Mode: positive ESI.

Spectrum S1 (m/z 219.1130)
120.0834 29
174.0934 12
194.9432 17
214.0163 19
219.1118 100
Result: Composition C12H15N2O2+; not identified further. A better scan would help confirm this. RT = 142 s

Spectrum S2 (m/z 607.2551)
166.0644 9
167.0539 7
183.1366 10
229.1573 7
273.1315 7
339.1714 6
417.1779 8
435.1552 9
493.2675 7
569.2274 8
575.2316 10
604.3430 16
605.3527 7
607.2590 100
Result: Neutral losses: CH4O to 575.2316. RT = 195 s

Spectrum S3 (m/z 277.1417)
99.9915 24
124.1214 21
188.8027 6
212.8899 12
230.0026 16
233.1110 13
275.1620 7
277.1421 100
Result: Composition C14H22NaO4+; not identified further. This ion alone may not settle the call. RT = 270 s

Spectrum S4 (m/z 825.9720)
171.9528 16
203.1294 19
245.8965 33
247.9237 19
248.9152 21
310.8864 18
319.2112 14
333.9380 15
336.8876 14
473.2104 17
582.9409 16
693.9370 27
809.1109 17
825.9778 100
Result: Not annotated. RT = 422 s

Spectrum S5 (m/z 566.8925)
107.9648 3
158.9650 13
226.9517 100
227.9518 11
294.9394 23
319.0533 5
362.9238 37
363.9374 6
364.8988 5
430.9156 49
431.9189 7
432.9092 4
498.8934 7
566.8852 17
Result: Reads as inorganic or metal-containing ion. (p = 0.80). RT = 596 s

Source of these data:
Source: Staphylococcus aureus
MS platform: maXis
Preparation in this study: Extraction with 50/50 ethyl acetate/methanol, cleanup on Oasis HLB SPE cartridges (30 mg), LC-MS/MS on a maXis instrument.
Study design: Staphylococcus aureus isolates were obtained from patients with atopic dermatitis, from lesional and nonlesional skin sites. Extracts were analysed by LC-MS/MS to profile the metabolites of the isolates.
Clinical group: atopic dermatitis
Material: bacterial isolate extract
Extract: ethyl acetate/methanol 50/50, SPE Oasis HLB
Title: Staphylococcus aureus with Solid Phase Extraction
